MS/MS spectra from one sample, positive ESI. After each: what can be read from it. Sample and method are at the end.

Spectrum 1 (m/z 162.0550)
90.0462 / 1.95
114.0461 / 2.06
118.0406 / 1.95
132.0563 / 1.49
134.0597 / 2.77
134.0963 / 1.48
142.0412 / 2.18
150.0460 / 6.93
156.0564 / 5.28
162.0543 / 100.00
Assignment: Ion formula C9H8NO2+; adduct and structure open. It comes off at 2.5 min.

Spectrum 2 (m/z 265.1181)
219.1133 / 1.61
229.0966 / 7.25 C13H13N2O2+
247.1071 / 57.28 C13H15N2O3+
247.1403 / 4.80
248.0907 / 1.40
265.1172 / 100.00 C13H17N2O4+ precursor
Assignment: C13H17N2O4+; most likely C13H16N2O4 as [M+H]+. No structure assigned. It comes off at 2.3 min.

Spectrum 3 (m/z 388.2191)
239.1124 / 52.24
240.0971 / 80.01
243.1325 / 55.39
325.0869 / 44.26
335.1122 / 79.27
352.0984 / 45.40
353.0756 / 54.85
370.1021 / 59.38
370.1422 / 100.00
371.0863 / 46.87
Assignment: Ion formula C16H30N5O6+; adduct and structure open. This scan alone may not settle the call. It comes off at 2.0 min.

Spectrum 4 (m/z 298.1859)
103.0383 / 63.51 C4H7O3+
121.0853 / 30.00 C5H13O3+
131.0696 / 34.05 C6H11O3+
133.0853 / 65.46 C6H13O3+
136.0612 / 44.24
207.1219 / 100.00 C9H19O5+
235.1168 / 35.25 C10H19O6+
253.1274 / 71.96 C10H21O7+
280.0798 / 32.29
280.1154 / 33.15
Assignment: C12H28NO7+; most likely C12H24O7 as [M+NH4]+. No structure assigned. It comes off at 2.2 min.
Structure candidates for C12H24O7 [M+NH4]+, most likely first: 26% CCOC(=O)COCCOCCOCCOCCO; 74% other

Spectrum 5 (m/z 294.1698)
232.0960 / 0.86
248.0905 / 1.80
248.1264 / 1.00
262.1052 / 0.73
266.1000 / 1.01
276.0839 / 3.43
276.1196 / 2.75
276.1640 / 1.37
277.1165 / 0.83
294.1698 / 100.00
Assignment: Reads as metal adduct ion. This scan alone may not settle the call. It comes off at 2.4 min.

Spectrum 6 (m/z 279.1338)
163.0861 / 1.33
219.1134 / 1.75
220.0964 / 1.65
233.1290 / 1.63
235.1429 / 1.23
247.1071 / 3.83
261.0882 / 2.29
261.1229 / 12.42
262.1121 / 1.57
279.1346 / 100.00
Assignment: Losses from the precursor: H2O to 261.1229, CH4O to 247.1071. Tentative formulas, best first: C14H19N2O4+, score 0.96. If right, neutral C14H18N2O4, [M+H]+. If C14H19N2O4+: assigned ions: 261.1229 C14H17N2O3+, 247.1071 C13H15N2O3+, 235.1429 C13H19N2O2+, 220.0964 C12H14NO3+, 163.0861 C9H11N2O+. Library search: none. It comes off at 2.4 min.

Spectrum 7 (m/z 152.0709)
110.0595 / 15.92 C6H8NO+
124.0754 / 0.61
134.0595 / 0.73 C8H8NO+
152.0705 / 100.00 C8H10NO2+ precursor
Assignment: Likely Acetaminophen, CC(=O)Nc1ccc(O)cc1 (C8H9NO2, [M+H]+). It comes off at 1.9 min.
Structure candidates for C8H9NO2 [M+H]+, most likely first: 89% Acetaminophen, CC(=O)Nc1ccc(O)cc1; 11% other

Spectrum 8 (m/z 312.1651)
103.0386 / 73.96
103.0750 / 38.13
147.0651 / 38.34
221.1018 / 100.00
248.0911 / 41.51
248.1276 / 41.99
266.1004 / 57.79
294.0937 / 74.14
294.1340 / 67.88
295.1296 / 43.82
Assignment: Best ion formula, uncertain: C12H26NO8+. This scan alone may not settle the call. It comes off at 2.3 min.

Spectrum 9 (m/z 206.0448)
178.0495 / 32.59 C9H8NO3+
178.0851 / 0.84
188.1065 / 1.08
206.0444 / 100.00 C10H8NO4+ precursor
Assignment: [M+H]+ of C10H7NO4; best candidate, uncertain: xanthurenic acid, O=C(O)c1cc(O)c2cccc(O)c2n1. Class: Quinolines and derivatives. It comes off at 2.2 min.
Structure candidates for C10H7NO4 [M+H]+, most likely first: 58% xanthurenic acid, O=C(O)c1cc(O)c2cccc(O)c2n1; 5% 6-hydroxykynurenic acid, O=C(O)c1cc(=O)c2cc(O)ccc2[nH]1; 37% other

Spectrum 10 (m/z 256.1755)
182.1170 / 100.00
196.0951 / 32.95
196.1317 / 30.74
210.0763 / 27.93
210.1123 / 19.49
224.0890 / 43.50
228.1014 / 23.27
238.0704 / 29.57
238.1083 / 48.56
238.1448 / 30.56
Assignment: Best ion formula, uncertain: C10H26NO6+. Another ion of the same compound would help confirm this. It comes off at 2.1 min.

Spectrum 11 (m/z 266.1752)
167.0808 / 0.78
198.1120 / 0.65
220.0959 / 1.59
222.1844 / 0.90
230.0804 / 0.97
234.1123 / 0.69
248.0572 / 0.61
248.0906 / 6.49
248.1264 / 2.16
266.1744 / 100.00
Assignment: Best ion formula, uncertain: C15H24NO3+. This scan alone may not settle the call. It comes off at 2.0 min.

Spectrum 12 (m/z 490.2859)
89.0592 / 33.01 C4H9O2+
107.0699 / 4.01 C4H11O3+
133.0854 / 58.20 C6H13O3+
177.1116 / 24.69 C8H17O4+
195.1223 / 6.62 C8H19O5+
221.1381 / 2.26
239.1488 / 6.38 C10H23O6+
283.1742 / 100.00 C12H27O7+
472.1143 / 3.17
472.1762 / 5.00
Assignment: Best ion formula, uncertain: C20H44NO12+. The call may need more than this one scan. It comes off at 2.5 min.

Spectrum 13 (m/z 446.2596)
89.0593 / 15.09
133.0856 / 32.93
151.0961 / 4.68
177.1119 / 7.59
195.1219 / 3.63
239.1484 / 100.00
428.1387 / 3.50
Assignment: Tentative formulas, best first: C18H40NO11+, score 0.65. If right, neutral C18H36O11, [M+NH4]+. If C18H40NO11+: main product ions: 239.1484 C10H23O6+, 177.1119 C8H17O4+, 151.0961 C6H15O4+, 133.0856 C6H13O3+, 89.0593 C4H9O2+. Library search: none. It comes off at 2.1 min.

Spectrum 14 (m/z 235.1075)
111.0531 / 2.98
130.0649 / 3.83 C9H8N+
151.0386 / 6.59 C8H7O3+
158.0596 / 7.92 C10H8NO+
175.0863 / 86.13 C10H11N2O+
186.0549 / 2.58
217.0972 / 11.71 C12H13N2O2+
217.1353 / 2.49
218.0807 / 8.29 C12H12NO3+
235.1080 / 100.00 C12H15N2O3+ precursor
Assignment: C12H15N2O3+; most likely C12H14N2O3 as [M+H]+. No structure assigned. It comes off at 2.4 min.
Structure candidates for C12H14N2O3 [M+H]+, most likely first: 15% COC(=O)C(N)CC1C(=O)Nc2ccccc21 (in silico); 5% COC(=O)CC1c2ccccc2NC(=O)C1N; 5% COC(=O)C1CC2c3ccccc3NOC2N1; 5% COC(=O)C1CC2(O)c3ccccc3NC2N1; 70% other

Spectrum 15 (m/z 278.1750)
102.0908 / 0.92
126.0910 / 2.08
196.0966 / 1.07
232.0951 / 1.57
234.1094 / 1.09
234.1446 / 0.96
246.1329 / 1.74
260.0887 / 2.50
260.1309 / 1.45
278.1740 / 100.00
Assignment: Best ion formula, uncertain: C16H24NO3+. The call may need more than this one scan. It comes off at 2.0 min.

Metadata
Source given for the study: environmental samples
Acquired on: LTQ Orbitrap Elite
Material: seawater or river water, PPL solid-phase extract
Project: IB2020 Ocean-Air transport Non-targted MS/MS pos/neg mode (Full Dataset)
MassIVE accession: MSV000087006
